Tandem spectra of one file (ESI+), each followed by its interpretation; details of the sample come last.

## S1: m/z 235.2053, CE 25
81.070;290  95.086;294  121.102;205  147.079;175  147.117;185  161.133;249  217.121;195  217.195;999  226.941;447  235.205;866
Best ion formula, uncertain: C16H27O+. RT 1427 s.
Peak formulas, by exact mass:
  m/z 81.070 C6H9+
  m/z 95.086 C7H11+
  m/z 121.102 C9H13+
  m/z 147.117 C11H15+ (loss of C5H12O)
  m/z 161.133 C12H17+ (loss of C4H10O)
  m/z 217.195 C16H25+ (loss of H2O)
  m/z 235.205 C16H27O+ (precursor)

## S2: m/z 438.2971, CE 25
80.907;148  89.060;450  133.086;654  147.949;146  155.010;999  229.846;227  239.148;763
Best ion formula, uncertain: C21H45NO6P+. The call may need more than this one scan. RT 1431 s.
Peak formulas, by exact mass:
  m/z 155.010 C3H8O5P+

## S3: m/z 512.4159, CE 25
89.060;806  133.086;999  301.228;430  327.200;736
Likely formula C26H54O8 ([M+NH4]+, ion C26H58NO8+). Class: Organooxygen compounds. RT 1434 s.
Candidates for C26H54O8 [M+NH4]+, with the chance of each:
  0.46 Dodecylheptaglycol, CCCCCCCCCCCCOCCOCCOCCOCCOCCOCCOCCO
  0.54 something else
Peak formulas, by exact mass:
  m/z 89.060 C4H9O2+
  m/z 133.086 C6H13O3+

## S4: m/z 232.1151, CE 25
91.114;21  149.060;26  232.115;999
Best ion formula, uncertain: C8H19NNaO5+. This ion alone may not settle the call. RT 1440 s.

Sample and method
Organism or sample type: Mus musculus
Acquired on: Thermo Q Exactive Plus Orbitrap
Method: positive mode, reversed phase C18
Time: 3 h NAC
Genotype: wild type
Material: liver
Treatment: 24 h fasting then N-acetylcysteine
Run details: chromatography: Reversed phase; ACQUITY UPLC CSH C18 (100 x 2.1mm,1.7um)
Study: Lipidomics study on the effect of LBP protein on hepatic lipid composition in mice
